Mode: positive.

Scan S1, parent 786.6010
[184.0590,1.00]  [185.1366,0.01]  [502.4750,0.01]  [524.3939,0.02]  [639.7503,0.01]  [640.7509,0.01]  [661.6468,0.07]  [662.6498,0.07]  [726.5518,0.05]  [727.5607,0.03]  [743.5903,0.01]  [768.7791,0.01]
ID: Ion formula probably C44H85NO8P+. This scan alone may not settle the call. Eluted at 1306 s.

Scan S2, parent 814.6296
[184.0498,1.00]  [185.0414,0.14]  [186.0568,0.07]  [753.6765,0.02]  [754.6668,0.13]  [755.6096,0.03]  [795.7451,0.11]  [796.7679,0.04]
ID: Ion formula probably C46H89NO8P+. This scan alone may not settle the call. Eluted at 1331 s.

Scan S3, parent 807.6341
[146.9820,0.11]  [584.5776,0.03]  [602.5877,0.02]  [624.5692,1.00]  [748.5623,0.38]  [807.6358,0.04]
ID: A weak lead: SM 40:2;O2, C45H89N2O6P, [M+Na]+. Eluted at 1338 s.
Peak assignments: 807.6358 = C45H89N2NaO6P+ precursor | 748.5623 = C42H80NNaO6P+ (C3H9N lost) | 146.9820 = C2H5NaO4P+

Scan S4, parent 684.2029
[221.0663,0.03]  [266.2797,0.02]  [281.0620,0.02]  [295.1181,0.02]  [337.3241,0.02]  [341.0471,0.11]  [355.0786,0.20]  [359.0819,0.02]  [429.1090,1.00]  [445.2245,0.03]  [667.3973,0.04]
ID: Likely siloxane background ion. This scan alone may not settle the call. Eluted at 1310 s.

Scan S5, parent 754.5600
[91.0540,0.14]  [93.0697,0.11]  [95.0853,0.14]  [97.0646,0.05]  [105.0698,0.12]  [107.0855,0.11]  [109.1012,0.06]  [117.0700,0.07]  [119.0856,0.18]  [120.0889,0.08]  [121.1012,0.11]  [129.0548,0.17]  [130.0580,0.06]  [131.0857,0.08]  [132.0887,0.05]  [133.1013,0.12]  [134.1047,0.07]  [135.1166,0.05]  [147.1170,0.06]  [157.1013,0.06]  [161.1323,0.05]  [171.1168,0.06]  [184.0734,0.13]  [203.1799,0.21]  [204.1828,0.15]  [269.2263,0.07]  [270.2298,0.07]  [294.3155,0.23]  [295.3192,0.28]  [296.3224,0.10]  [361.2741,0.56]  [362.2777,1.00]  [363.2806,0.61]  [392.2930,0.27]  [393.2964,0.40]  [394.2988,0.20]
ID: Small ions: 171.1168 C13H15+, 161.1323 C12H17+, 157.1013 C12H13+, 147.1170 C11H15+, 135.1166 C10H15+, 133.1013 C10H13+, 131.0857 C10H11+, 129.0548 C6H9O3+, 121.1012 C9H13+, 119.0856 C9H11+, 117.0700 C9H9+, 109.1012 C8H13+, 107.0855 C8H11+, 105.0698 C8H9+, 97.0646 C6H9O+, 95.0853 C7H11+, 93.0697 C7H9+, 91.0540 C7H7+. Formula: undetermined. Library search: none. Eluted at 1314 s.

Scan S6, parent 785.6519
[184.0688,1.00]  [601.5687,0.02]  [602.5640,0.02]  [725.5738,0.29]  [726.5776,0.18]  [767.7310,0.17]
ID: Ion formula probably C45H90N2O6P+. Eluted at 1320 s.

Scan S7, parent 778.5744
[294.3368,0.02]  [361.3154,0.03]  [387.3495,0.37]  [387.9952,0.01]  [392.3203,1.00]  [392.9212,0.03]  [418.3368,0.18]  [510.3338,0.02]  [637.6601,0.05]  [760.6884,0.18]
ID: Ion formula probably C45H81NO7P+. This scan alone may not settle the call. Eluted at 1320 s.
Peak assignments: 387.3495 = C26H45NO+•

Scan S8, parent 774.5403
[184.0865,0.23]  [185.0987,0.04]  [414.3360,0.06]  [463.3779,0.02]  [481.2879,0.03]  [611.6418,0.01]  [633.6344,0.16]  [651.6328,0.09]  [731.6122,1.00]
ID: Ion formula probably C43H78NNaO7P+. This scan alone may not settle the call. Some main peaks are unassigned, so the spectrum may be mixed. Eluted at 1318 s.

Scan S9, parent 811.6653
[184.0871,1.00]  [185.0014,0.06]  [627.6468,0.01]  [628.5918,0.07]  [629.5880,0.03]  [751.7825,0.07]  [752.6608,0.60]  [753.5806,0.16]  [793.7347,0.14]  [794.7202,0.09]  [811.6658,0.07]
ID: Ion formula probably C47H92N2O6P+. This scan alone may not settle the call. Eluted at 1330 s.

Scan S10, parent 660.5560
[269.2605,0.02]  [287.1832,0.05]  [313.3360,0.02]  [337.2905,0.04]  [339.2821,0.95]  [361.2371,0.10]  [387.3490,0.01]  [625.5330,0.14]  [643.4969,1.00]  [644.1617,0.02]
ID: Ion formula probably C41H74NO5+. Some main peaks are unassigned, so the spectrum may be mixed. Eluted at 1337 s.

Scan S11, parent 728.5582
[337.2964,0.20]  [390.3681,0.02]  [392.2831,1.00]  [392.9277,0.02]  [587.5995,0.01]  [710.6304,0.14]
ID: Ion formula C41H79NO7P+; adduct and structure open. Class: Glycerophospholipids. This scan alone may not settle the call. Eluted at 1328 s.

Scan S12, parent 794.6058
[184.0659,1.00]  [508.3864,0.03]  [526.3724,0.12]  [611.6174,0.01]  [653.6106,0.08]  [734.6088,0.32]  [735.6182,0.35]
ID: Ion formula probably C46H85NO7P+. Eluted at 1300 s.

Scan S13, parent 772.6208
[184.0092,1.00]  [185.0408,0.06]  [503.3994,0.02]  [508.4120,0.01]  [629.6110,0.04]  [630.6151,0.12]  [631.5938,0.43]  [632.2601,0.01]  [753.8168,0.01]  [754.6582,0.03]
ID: Ion formula probably C44H87NO7P+. This scan alone may not settle the call. Some main peaks are unassigned, so the spectrum may be mixed. Eluted at 1305 s.

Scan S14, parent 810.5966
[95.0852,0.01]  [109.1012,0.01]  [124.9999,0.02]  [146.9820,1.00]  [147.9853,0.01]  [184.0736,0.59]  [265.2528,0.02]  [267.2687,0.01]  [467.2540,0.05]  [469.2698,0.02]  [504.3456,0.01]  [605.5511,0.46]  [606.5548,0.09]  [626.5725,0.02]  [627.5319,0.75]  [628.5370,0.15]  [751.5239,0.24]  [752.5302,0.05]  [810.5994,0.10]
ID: Ion formula C44H86NNaO8P+; adduct and structure open. This scan alone may not settle the call. Eluted at 1323 s.
Peak assignments: 810.5994 = C44H86NNaO8P+ precursor | 751.5239 = C41H77NaO8P+ (C3H9N lost) | 627.5319 = C39H72NaO4+ | 605.5511 = C39H73O4+ | 467.2540 = C23H41NaO6P+ | 146.9820 = C2H5NaO4P+

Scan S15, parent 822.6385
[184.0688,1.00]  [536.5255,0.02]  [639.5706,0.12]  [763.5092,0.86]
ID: Ion formula probably C48H89NO7P+. Eluted at 1305 s.

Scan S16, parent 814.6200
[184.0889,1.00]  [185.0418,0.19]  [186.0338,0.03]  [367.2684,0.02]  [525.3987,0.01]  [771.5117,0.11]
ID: A weak lead: PC 38:3, C46H86NO8P, [M+H]+. What was isolated is the M+2 isotope of that ion. Eluted at 1300 s.

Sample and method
Organism or sample type: Homo sapiens
Acquired on: LTQ Velos ETD
Sample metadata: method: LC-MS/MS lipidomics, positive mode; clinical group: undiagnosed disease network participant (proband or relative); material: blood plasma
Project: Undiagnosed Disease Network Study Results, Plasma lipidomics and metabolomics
